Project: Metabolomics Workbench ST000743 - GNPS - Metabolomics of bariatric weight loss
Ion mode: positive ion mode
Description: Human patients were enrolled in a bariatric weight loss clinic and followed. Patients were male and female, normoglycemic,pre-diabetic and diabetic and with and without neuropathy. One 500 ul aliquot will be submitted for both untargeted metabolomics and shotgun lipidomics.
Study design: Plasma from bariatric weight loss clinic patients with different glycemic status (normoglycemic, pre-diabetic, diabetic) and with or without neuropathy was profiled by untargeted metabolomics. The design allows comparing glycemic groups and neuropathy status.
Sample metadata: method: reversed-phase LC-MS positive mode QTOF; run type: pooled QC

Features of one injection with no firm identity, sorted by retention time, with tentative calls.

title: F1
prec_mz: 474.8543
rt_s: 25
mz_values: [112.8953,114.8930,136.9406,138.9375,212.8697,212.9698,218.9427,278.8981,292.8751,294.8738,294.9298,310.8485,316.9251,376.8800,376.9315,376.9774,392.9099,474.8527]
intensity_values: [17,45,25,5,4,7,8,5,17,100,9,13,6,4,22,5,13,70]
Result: Likely inorganic or metal-containing ion.

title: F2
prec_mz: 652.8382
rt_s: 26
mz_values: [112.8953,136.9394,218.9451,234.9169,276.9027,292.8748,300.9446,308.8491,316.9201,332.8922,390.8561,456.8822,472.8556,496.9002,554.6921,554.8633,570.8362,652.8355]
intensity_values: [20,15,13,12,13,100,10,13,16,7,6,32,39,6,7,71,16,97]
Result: Likely inorganic or metal-containing ion.

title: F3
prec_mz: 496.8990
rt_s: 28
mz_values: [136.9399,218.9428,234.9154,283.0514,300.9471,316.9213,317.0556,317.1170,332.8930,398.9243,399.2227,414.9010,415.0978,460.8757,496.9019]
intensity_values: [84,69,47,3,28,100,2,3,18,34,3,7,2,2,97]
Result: Likely inorganic or metal-containing ion.

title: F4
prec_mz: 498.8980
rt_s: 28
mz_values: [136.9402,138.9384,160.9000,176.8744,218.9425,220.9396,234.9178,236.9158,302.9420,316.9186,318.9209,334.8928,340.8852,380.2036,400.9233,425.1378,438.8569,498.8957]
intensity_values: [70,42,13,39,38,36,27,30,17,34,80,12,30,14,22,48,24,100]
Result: Likely inorganic or metal-containing ion.

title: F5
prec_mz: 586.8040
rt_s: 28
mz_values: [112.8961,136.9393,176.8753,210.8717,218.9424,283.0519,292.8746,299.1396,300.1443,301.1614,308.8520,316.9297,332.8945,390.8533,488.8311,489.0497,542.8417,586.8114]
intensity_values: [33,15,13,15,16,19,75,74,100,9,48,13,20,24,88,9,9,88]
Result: Likely inorganic or metal-containing ion.

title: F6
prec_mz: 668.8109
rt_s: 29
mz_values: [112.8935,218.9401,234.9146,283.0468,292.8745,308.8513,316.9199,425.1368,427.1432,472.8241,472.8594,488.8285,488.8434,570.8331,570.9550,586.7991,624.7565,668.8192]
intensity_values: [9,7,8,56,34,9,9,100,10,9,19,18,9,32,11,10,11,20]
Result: Likely inorganic or metal-containing ion.

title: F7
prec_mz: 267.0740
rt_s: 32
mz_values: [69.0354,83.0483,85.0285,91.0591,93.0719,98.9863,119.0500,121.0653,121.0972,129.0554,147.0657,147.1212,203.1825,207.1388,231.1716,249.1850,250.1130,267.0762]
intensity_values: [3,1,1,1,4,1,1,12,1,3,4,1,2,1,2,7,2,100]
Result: Low-mass fragments fit 129.0554 C6H9O3+, 121.0972 C4H13N2O2+, 121.0653 C8H9O+, 85.0285 C4H5O2+.

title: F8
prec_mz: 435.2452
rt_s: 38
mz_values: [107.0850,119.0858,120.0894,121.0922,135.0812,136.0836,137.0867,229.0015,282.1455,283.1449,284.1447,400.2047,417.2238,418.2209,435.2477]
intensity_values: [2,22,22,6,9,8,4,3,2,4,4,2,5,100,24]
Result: Low-mass fragments fit 135.0812 C9H11O+, 119.0858 C9H11+.

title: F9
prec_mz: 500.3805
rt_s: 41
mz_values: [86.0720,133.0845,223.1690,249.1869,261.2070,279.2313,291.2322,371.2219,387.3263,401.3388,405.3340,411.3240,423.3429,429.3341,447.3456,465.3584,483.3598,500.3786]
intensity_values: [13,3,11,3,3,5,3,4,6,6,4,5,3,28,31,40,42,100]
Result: Not annotated.

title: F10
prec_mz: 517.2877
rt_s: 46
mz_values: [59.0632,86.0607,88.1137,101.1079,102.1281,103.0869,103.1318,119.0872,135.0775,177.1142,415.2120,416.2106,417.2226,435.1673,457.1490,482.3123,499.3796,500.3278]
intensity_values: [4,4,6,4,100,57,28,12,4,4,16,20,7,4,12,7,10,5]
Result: Low-mass fragments fit 103.0869 C4H11N2O+, 102.1281 C6H16N+.

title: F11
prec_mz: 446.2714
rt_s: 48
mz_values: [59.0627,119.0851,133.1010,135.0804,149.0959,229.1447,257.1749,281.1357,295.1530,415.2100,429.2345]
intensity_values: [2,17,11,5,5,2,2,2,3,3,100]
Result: Low-mass fragments fit 133.1010 C10H13+, 119.0851 C9H11+. Formula candidates: C20H41NNaO8+ (score 0.14, explains 80%).

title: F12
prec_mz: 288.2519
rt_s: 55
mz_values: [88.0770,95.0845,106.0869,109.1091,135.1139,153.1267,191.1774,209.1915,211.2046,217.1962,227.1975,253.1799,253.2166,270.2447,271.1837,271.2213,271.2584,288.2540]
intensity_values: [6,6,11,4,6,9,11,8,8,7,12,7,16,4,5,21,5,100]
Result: Best ion formula, uncertain: C16H34NO3+. A better scan would help confirm this.

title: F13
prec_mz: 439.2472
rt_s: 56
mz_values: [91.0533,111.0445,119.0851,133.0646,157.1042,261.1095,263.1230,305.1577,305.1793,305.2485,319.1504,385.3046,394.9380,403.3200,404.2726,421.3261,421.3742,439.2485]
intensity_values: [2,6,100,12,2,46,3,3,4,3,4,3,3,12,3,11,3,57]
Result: Low-mass fragments fit 119.0851 C9H11+, 111.0445 C6H7O2+.

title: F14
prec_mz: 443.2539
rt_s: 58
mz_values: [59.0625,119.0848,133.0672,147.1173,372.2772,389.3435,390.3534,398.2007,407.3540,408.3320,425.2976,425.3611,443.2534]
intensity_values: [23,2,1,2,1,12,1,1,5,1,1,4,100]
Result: Low-mass fragments fit 147.1173 C11H15+, 119.0848 C9H11+.

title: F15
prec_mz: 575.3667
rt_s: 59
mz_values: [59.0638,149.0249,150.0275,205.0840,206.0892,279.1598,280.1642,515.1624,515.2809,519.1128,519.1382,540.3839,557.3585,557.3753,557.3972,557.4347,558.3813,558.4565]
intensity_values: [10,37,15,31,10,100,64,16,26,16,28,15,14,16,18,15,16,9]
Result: Neutral losses: H2O to 557.3585.

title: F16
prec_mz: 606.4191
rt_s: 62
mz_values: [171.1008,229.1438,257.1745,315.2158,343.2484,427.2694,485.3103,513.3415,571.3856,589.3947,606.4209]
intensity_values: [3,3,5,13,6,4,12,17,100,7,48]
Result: Likely formula C31H56O10 ([M+NH4]+, ion C31H60NO10+).
Annotated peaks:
- 257.1745: C14H25O4+
- 315.2158: C17H31O5+
- 343.2484: C19H35O5+
- 513.3415: C28H49O8+ (C3H11NO2 lost)
- 571.3856: C31H55O9+ (H2O + NH3 lost)
- 589.3947: C31H57O10+ (NH3 lost)
- 606.4209: C31H60NO10+ (precursor)

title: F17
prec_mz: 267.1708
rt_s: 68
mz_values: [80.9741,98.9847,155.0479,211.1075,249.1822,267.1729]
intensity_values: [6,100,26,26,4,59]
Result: Neutral losses: C4H8 to 211.1075. Formula candidates: C12H28O4P+ (score 0.33, explains 43%).

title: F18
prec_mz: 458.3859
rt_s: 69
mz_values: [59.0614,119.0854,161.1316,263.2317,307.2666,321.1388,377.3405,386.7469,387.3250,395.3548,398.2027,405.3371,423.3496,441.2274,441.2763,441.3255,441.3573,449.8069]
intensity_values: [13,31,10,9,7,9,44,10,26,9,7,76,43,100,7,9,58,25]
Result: Neutral losses: H2O + NH3 to 423.3496. Low-mass fragments fit 161.1316 C12H17+, 119.0854 C9H11+.

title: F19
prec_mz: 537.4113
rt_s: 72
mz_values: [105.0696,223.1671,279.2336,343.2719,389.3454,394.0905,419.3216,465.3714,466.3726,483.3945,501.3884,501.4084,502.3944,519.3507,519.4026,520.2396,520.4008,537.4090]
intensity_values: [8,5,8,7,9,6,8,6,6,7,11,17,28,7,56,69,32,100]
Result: Neutral losses: H2O to 519.4026, 2 H2O to 501.3884. Low-mass fragments fit 105.0696 C8H9+.

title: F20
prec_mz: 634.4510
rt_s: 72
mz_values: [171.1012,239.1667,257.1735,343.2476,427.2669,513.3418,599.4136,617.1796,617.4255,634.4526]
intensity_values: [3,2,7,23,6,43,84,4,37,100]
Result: Likely formula C33H60O10 ([M+NH4]+, ion C33H64NO10+).
Structure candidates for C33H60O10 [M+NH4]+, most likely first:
- CC(C)(CO)COC(=O)CCCCCCCC(=O)OCC(C)(C)COC(=O)CCCCCCCC(=O)OCC(C)(C)CO (in silico), p=17%
- not listed, p=83%
Annotated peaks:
- 257.1735: C14H25O4+
- 343.2476: C19H35O5+
- 599.4136: C33H59O9+ (H2O + NH3 lost)
- 617.4255: C33H61O10+ (NH3 lost)
- 634.4526: C33H64NO10+ (precursor)

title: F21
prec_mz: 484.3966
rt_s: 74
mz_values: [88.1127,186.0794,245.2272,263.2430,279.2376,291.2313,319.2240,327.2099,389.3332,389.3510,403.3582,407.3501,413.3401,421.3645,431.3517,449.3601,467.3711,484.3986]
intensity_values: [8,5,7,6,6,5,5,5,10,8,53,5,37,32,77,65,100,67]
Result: Best ion formula, uncertain: C28H54NO5+.
Annotated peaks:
- 245.2272: C18H29+
- 403.3582: C27H47O2+ (CH7NO3 lost)
- 407.3501: C26H47O3+ (C2H7NO2 lost)
- 413.3401: C28H45O2+ (H9NO3 lost)
- 431.3517: C28H47O3+ (2 H2O + NH3 lost)
- 449.3601: C28H49O4+ (H2O + NH3 lost)
- 467.3711: C28H51O5+ (NH3 lost)
- 484.3986: C28H54NO5+ (precursor)

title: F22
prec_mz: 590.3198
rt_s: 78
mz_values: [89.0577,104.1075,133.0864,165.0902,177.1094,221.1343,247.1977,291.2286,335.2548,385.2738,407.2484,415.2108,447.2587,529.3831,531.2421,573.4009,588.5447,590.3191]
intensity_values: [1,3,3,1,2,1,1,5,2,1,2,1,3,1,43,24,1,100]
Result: Composition C30H50NNaO7P+; not identified further. This ion alone may not settle the call.

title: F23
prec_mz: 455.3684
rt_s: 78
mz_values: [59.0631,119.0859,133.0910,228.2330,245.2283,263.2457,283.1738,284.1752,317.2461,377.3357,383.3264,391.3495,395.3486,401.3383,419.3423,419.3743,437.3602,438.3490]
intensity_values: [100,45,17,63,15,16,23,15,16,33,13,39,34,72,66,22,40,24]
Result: Neutral losses: 3 H2O to 401.3383, C2H4O2 to 395.3486. Low-mass fragments fit 119.0859 C9H11+.

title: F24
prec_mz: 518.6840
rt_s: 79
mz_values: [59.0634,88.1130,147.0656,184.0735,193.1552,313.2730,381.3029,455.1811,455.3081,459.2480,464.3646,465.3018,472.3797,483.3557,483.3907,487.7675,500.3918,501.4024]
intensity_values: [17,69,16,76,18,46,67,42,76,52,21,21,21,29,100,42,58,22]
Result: Unknown.

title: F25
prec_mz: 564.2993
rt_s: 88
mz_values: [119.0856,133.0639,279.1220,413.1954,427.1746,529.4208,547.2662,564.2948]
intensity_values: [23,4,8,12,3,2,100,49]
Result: Best ion formula, uncertain: C33H42NO7+.
Annotated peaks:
- 119.0856: C9H11+
- 133.0639: C9H9O+
- 279.1220: C15H19O5+
- 413.1954: C24H29O6+
- 547.2662: C33H39O7+ (NH3 lost)
- 564.2948: C33H42NO7+ (precursor)
